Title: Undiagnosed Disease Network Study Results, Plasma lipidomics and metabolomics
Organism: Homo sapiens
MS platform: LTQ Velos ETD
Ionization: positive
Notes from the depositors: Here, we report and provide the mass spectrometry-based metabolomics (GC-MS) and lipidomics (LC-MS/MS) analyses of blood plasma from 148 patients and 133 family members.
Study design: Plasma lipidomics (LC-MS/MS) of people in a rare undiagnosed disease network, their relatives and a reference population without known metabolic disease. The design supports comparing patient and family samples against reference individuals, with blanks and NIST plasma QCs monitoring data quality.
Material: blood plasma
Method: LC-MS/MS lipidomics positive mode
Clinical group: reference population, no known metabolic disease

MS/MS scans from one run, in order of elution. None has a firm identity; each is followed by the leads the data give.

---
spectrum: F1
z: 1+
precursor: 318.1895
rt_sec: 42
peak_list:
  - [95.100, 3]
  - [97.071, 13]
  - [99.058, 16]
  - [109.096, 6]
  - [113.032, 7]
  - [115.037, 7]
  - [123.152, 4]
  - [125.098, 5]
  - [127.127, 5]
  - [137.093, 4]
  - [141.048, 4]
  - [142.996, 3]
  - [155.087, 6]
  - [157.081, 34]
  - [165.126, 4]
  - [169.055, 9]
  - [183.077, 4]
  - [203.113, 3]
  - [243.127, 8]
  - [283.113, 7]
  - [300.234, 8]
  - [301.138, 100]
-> Composition C15H28NO6+; not identified further. This scan alone may not settle the call. Some main peaks are unassigned, so the spectrum may be mixed.

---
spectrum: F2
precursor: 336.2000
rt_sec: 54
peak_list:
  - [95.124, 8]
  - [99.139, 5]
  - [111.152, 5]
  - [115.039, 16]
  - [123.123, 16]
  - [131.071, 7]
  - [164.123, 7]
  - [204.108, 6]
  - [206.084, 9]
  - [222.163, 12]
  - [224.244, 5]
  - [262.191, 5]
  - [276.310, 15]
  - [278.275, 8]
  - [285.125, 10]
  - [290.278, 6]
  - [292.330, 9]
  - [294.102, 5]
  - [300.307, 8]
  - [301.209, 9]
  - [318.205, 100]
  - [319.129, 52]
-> By mass alone: 131.071 C6H11O3+, 115.039 C5H7O3+. Formula: undetermined. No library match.

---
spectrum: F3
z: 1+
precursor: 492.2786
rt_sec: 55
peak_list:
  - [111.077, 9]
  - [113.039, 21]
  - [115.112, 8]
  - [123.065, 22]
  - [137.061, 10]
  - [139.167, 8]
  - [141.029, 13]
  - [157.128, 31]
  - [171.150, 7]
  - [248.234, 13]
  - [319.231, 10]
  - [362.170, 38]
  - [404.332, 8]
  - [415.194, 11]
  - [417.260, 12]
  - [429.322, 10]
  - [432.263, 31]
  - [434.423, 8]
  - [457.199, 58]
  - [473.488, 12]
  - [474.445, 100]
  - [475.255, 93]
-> Composition C23H42NO10+; not identified further. This scan alone may not settle the call.

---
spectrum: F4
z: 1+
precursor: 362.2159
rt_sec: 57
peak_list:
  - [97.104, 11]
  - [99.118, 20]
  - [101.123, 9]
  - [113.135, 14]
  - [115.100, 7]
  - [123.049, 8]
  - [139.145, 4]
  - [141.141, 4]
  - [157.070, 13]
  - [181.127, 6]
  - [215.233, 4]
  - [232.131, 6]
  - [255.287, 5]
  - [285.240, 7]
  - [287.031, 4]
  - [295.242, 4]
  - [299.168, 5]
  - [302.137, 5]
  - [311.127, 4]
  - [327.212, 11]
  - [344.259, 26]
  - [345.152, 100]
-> Composition C17H32NO7+; not identified further. This scan alone may not settle the call. Some main peaks are unassigned, so the spectrum may be mixed.

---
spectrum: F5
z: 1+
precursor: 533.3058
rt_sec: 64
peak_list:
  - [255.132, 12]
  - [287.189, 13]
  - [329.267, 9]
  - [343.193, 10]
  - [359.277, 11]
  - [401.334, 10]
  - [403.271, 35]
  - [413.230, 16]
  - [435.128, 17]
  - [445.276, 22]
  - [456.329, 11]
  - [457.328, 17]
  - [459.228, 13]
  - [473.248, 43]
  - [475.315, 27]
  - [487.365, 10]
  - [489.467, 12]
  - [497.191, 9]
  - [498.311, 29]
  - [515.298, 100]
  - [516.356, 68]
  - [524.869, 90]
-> Fragments: 515.298 C28H44NaO7+, 473.248 C25H38NaO7+, 445.276 C21H42NaO8+, 359.277 C20H39O5+, 329.267 C19H37O4+. Ion formula probably C28H46NaO8+.

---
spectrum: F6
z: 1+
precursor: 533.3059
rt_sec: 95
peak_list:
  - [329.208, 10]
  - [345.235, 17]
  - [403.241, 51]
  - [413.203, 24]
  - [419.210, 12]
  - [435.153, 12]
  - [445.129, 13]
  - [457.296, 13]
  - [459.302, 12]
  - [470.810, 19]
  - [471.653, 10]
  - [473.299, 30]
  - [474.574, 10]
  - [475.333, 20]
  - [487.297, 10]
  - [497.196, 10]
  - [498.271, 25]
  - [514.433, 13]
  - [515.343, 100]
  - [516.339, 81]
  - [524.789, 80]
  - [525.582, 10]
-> Mass differences fit H2O + NH3 to 498.271. Formula: undetermined. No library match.

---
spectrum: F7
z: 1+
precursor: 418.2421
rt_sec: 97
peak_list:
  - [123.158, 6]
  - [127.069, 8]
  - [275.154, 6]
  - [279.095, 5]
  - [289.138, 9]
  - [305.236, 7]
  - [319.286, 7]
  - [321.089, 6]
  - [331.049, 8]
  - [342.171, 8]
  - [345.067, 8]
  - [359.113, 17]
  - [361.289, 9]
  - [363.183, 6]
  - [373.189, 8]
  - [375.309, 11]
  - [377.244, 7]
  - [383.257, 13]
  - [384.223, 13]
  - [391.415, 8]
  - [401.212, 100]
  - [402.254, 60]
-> Ion formula probably C20H36NO8+. This scan alone may not settle the call.

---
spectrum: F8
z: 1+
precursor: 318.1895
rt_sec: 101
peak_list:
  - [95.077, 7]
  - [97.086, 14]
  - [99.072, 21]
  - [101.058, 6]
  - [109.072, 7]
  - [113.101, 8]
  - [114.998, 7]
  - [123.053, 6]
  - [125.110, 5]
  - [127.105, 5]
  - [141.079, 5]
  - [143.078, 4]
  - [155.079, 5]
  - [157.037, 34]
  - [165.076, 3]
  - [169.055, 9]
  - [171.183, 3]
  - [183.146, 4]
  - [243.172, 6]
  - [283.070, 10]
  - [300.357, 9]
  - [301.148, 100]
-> Composition C15H28NO6+; not identified further. This scan alone may not settle the call. Some main peaks are unassigned, so the spectrum may be mixed.

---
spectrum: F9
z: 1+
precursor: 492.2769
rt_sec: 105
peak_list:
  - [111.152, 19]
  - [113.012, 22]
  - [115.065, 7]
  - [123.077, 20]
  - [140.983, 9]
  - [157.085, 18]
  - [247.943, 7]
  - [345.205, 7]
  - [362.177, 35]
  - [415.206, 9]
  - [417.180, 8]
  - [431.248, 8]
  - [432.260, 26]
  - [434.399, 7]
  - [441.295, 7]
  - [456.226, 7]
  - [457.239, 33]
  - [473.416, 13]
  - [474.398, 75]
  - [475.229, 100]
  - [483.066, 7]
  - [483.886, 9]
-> Ion formula probably C23H42NO10+. This scan alone may not settle the call.

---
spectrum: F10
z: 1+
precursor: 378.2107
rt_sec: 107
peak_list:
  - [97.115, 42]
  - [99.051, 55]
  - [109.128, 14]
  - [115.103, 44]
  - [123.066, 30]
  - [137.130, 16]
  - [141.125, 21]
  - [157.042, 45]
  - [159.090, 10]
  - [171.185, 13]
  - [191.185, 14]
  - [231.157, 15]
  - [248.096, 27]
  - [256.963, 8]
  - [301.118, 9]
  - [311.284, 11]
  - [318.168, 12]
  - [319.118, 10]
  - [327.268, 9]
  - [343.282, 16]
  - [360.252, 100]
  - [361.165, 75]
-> By mass alone: 171.185 C10H23N2+, 123.066 C5H7N4+. Formula: undetermined. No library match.

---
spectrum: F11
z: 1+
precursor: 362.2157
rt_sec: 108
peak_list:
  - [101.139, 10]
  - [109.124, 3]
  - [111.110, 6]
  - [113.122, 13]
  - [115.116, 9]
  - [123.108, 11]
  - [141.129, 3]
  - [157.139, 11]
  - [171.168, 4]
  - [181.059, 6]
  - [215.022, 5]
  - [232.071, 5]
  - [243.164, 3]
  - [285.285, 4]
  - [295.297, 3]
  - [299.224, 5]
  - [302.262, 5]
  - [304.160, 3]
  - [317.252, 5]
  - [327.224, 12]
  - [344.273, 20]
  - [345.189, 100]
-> Mass differences fit NH3 to 345.189. Likely formula C17H28O7 ([M+NH4]+, ion C17H32NO7+). This scan alone may not settle the call. Estimated probability 0.75.

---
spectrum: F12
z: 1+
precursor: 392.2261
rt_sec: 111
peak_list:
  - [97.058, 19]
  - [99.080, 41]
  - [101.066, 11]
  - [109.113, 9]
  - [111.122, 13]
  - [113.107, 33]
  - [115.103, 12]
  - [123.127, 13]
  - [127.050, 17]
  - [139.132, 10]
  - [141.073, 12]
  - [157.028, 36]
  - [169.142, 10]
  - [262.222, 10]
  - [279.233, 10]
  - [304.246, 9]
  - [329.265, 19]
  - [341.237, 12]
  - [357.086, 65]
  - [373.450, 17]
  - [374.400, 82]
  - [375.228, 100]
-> By mass alone: 127.050 C5H7N2O2+, 113.107 C6H13N2+, 99.080 C6H11O+. Formula: undetermined. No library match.

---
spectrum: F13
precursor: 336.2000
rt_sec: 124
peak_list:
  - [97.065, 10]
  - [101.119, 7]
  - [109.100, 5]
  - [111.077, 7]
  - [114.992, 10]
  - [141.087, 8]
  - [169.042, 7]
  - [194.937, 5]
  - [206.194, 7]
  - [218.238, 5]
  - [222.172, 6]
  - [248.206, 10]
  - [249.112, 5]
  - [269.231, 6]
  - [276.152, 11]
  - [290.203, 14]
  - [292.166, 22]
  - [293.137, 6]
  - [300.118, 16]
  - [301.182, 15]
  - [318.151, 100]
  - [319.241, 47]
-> By mass alone: 109.100 C8H13+, 97.065 C6H9O+. Formula: undetermined. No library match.

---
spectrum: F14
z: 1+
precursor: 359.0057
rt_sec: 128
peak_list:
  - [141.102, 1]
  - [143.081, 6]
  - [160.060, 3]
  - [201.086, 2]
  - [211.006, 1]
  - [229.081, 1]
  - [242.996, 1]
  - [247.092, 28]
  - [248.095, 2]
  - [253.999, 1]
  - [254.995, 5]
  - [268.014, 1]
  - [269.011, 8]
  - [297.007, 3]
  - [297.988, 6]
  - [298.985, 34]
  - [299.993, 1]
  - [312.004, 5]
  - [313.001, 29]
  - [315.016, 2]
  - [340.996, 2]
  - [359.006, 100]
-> Mass differences fit CH2O2 to 313.001, C2H4O2 to 298.985. By mass alone: 143.081 C6H11N2O2+. Formula: undetermined. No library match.

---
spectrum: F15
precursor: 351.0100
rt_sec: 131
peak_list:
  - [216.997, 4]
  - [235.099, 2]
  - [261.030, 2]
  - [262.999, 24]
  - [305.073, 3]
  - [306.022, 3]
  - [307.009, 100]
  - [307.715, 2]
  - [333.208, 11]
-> Probably not a sample metabolite as such: iron adduct ion, FeC12H16O7Na+. This scan alone may not settle the call. Estimated probability 0.76.

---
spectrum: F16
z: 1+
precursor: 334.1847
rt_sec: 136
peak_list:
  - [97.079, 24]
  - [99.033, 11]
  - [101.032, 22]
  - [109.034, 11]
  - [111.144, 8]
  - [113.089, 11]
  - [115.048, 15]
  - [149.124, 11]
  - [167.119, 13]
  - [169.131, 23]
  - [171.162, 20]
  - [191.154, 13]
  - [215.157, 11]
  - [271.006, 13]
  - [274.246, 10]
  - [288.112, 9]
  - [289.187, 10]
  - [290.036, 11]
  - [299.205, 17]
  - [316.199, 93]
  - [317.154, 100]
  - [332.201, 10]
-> Composition C15H28NO7+; not identified further. This scan alone may not settle the call.

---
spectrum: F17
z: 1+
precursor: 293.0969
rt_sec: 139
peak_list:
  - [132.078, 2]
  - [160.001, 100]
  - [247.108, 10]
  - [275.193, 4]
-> Composition C10H17N2O8+; not identified further. This scan alone may not settle the call.

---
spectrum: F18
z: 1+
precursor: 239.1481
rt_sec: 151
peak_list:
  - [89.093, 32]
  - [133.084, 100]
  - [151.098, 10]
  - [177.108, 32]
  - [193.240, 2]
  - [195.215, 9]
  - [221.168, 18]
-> Composition C10H23O6+; not identified further. This scan alone may not settle the call. Some main peaks are unassigned, so the spectrum may be mixed.

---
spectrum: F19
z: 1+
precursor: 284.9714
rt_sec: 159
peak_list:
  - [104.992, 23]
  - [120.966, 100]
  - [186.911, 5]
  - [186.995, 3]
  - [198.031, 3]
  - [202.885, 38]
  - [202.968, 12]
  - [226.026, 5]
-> Reads as inorganic or metal-containing ion. Estimated probability 0.80.

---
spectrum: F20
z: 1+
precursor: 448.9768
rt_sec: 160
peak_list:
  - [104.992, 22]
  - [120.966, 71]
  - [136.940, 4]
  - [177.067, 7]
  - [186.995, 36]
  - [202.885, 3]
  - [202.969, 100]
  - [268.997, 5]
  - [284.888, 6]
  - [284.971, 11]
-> Reads as inorganic or metal-containing ion. Estimated probability 0.80.

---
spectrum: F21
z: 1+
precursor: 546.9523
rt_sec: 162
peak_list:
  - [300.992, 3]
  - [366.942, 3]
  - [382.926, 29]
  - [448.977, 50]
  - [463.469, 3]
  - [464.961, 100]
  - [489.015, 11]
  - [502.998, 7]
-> Reads as inorganic or metal-containing ion. This scan alone may not settle the call. Estimated probability 0.78.

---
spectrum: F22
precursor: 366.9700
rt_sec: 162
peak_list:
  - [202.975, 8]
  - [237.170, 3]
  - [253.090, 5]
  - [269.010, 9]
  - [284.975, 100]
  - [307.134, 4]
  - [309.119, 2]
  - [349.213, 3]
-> Reads as inorganic or metal-containing ion. This scan alone may not settle the call. Estimated probability 0.78.
